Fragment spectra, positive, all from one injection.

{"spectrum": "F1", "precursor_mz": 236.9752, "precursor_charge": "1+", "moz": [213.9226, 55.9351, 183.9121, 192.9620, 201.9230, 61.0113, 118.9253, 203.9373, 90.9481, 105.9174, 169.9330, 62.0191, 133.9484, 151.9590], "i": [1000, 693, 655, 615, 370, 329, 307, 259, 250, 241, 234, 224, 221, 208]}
Reads as inorganic or metal-containing ion. Confidence 0.80. Elutes at 0.9 min.

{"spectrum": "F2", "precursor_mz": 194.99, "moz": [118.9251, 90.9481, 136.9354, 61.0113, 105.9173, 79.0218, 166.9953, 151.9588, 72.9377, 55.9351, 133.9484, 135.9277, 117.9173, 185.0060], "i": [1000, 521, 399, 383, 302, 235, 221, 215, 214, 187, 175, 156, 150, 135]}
Reads as inorganic or metal-containing ion. Confidence 0.80. Elutes at 0.9 min.

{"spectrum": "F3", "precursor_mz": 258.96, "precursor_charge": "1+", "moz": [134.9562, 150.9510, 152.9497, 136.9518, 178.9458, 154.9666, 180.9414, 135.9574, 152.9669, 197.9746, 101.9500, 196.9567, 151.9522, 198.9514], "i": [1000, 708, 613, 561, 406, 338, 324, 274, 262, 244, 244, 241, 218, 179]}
Reads as inorganic or metal-containing ion. Confidence 0.80. Elutes at 0.9 min.

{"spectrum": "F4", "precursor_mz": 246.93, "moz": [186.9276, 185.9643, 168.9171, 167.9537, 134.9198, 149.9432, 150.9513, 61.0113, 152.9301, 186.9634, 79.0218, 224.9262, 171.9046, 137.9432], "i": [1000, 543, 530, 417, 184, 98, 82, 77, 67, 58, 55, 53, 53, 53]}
Reads as inorganic or metal-containing ion. Confidence 0.80. Elutes at 0.9 min.

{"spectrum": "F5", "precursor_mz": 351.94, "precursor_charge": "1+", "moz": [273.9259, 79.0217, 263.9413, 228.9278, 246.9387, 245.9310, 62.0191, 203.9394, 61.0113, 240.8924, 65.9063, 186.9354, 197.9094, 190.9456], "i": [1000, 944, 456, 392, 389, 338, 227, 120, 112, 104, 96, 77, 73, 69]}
Reads as inorganic or metal-containing ion. Confidence 0.80. Elutes at 0.9 min.

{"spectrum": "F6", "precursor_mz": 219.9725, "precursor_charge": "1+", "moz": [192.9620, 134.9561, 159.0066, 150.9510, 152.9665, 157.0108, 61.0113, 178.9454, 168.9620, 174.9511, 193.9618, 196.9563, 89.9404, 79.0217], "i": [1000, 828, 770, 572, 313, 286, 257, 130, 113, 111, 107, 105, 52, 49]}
Reads as inorganic or metal-containing ion. Confidence 0.80. Elutes at 0.9 min.

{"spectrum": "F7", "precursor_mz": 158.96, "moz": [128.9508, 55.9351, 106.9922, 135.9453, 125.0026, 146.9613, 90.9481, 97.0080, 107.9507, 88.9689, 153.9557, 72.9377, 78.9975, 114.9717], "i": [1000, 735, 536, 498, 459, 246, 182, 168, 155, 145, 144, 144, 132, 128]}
Reads as inorganic or metal-containing ion. Confidence 0.80. Elutes at 0.9 min.

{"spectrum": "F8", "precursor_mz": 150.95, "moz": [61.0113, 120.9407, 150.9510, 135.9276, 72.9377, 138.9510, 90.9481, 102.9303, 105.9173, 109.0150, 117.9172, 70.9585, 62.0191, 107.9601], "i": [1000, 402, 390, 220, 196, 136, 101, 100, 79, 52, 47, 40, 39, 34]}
Reads as inorganic or metal-containing ion. Confidence 0.80. Elutes at 0.9 min.

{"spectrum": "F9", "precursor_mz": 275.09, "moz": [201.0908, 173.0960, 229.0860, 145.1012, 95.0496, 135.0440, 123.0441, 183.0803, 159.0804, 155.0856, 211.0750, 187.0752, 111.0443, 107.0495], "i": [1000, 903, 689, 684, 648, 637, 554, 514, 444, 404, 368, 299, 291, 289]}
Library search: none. Formula: undetermined. By mass alone: 159.0804 C11H11O+, 155.0856 C12H11+, 145.1012 C11H13+, 123.0441 C7H7O2+, 111.0443 C6H7O2+, 107.0495 C7H7O+, 95.0496 C6H7O+. Elutes at 0.9 min.

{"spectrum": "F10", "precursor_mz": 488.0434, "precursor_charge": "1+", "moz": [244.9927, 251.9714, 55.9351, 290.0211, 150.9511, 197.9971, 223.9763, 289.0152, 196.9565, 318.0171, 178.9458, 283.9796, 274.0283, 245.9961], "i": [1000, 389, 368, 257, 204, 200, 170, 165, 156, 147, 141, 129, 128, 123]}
Likely iron adduct ion: FeC18H24O10S+. Confidence 0.59. Elutes at 0.9 min.

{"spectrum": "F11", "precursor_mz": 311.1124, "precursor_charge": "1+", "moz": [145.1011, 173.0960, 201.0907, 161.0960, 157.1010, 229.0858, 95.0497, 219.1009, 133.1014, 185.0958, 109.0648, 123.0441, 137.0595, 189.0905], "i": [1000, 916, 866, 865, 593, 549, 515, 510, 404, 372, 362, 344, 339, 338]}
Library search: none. Formula: undetermined. By mass alone: 173.0960 C12H13O+, 145.1011 C11H13+, 133.1014 C10H13+, 123.0441 C7H7O2+, 109.0648 C7H9O+, 95.0497 C6H7O+. Elutes at 0.9 min.

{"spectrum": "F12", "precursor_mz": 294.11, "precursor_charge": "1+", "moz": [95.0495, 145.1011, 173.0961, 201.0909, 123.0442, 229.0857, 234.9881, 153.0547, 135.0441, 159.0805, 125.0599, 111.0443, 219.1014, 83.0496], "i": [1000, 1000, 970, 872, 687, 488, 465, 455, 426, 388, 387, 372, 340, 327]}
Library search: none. Formula: undetermined. By mass alone: 173.0961 C12H13O+, 159.0805 C11H11O+, 153.0547 C8H9O3+, 145.1011 C11H13+, 125.0599 C7H9O2+, 123.0442 C7H7O2+, 111.0443 C6H7O2+, 95.0495 C6H7O+, 83.0496 C5H7O+. Elutes at 1.0 min.

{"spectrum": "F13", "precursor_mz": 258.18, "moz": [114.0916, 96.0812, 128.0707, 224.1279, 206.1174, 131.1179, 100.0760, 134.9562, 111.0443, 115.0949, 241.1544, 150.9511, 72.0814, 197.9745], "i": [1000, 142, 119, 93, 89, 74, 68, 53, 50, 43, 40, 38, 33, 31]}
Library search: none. Formula: undetermined. By mass alone: 131.1179 C6H15N2O+, 128.0707 C6H10NO2+, 114.0916 C6H12NO+, 100.0760 C5H10NO+, 96.0812 C6H10N+. Elutes at 1.0 min.

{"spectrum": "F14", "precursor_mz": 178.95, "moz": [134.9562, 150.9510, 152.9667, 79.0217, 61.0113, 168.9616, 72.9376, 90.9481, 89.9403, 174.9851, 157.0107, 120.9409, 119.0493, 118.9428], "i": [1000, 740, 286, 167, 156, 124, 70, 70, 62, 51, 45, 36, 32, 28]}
Reads as inorganic or metal-containing ion. Confidence 0.80. Elutes at 1.0 min.

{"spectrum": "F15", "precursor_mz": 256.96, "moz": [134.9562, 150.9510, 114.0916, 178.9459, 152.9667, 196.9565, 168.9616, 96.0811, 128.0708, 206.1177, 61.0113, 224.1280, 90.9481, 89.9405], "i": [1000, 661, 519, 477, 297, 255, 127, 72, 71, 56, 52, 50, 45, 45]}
Reads as inorganic or metal-containing ion. Confidence 0.80. Elutes at 1.0 min.

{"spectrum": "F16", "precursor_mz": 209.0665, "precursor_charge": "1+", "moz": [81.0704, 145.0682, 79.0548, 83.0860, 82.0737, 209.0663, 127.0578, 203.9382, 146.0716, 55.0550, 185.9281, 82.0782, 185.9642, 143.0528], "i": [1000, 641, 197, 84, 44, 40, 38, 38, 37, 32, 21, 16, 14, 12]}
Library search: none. Formula: undetermined. Elutes at 1.0 min.

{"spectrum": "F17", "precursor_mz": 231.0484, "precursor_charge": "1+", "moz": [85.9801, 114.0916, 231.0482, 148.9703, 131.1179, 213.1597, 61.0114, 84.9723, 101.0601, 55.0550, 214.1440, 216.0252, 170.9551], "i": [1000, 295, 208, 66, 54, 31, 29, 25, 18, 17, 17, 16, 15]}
Reads as inorganic or metal-containing ion. This scan alone may not settle the call. Confidence 0.78. Elutes at 1.0 min.

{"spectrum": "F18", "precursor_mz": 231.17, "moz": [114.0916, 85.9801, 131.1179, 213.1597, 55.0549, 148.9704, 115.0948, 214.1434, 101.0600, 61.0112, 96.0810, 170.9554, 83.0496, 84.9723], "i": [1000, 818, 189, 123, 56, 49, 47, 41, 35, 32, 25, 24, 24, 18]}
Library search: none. Formula: undetermined. By mass alone: 131.1179 C6H15N2O+, 114.0916 C6H12NO+. Elutes at 1.0 min.

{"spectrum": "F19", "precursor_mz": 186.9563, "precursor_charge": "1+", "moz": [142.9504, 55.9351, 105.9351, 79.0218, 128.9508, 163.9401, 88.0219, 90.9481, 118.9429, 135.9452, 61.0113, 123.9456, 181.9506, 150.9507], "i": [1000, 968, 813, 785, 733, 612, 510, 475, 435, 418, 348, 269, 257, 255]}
Reads as inorganic or metal-containing ion. Confidence 0.80. Elutes at 1.0 min.

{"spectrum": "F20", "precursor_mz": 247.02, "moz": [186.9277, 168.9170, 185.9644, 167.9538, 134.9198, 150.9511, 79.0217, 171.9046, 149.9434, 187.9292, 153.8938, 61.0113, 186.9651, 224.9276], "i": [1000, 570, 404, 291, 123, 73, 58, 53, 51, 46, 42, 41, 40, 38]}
Reads as inorganic or metal-containing ion. Confidence 0.80. Elutes at 1.0 min.

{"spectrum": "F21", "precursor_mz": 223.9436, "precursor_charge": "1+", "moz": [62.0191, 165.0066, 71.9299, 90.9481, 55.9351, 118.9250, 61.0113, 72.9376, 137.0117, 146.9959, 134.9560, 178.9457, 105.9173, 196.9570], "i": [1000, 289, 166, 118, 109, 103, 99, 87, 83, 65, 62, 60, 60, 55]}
Reads as inorganic or metal-containing ion. Confidence 0.80. Elutes at 1.0 min.

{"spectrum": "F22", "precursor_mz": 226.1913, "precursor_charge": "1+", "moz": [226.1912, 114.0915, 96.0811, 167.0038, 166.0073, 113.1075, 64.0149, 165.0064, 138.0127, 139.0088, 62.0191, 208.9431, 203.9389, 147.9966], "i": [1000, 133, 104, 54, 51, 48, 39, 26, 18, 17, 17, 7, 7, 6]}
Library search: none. Formula: undetermined. By mass alone: 114.0915 C6H12NO+, 113.1075 C6H13N2+, 96.0811 C6H10N+. Elutes at 1.1 min.

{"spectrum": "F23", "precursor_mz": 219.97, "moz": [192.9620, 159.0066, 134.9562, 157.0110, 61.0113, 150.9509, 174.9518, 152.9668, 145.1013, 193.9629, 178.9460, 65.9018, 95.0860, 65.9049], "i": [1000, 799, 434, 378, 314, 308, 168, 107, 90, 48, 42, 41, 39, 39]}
Reads as inorganic or metal-containing ion. Confidence 0.80. Elutes at 1.1 min.

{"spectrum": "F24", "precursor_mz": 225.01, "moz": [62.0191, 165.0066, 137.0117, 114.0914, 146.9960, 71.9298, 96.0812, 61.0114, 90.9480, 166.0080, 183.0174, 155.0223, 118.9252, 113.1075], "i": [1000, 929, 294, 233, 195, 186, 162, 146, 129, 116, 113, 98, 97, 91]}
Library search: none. Formula: undetermined. Elutes at 1.1 min.

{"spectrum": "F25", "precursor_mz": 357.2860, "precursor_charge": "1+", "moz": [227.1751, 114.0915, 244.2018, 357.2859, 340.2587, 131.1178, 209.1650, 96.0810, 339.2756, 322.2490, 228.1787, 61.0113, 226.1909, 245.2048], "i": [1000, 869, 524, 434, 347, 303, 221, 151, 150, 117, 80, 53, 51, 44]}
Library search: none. Formula: undetermined. By mass alone: 131.1178 C6H15N2O+, 114.0915 C6H12NO+, 96.0810 C6H10N+. Elutes at 1.1 min.

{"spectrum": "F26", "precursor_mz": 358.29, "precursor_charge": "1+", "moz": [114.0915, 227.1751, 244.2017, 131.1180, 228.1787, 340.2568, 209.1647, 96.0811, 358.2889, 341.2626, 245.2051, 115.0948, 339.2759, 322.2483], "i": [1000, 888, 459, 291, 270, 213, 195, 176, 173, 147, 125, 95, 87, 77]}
Likely formula C18H36N4O3 ([M+H]+, ion C18H37N4O3+). The selected precursor is its M+1 isotope peak. Confidence 0.80. Elutes at 1.1 min.

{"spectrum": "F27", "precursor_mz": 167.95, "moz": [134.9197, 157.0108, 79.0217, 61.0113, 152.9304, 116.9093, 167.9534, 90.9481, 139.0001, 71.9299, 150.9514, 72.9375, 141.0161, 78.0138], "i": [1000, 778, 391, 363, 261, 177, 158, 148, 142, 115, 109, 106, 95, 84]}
Reads as inorganic or metal-containing ion. Confidence 0.80. Elutes at 1.1 min.

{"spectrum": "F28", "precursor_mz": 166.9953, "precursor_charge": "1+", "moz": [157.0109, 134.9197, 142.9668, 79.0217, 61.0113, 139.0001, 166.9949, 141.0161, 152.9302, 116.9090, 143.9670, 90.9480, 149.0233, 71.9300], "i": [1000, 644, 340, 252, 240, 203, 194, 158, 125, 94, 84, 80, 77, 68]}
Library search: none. Formula: undetermined. Elutes at 1.2 min.

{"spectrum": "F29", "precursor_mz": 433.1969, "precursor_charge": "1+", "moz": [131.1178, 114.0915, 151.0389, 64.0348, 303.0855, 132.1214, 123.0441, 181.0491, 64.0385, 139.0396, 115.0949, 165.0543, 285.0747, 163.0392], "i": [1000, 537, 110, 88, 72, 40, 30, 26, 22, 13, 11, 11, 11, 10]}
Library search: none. Formula: undetermined. By mass alone: 151.0389 C8H7O3+, 131.1178 C6H15N2O+, 114.0915 C6H12NO+. Elutes at 1.2 min.

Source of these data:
Organism or sample type: Euphorbiaceae
MS platform: Q-Exactive Plus
Preparation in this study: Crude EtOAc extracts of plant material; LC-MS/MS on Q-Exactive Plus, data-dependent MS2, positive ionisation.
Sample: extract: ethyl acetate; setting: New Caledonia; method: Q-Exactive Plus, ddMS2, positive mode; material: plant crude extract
Data set: New Caledonian Euphorbiaceae part2
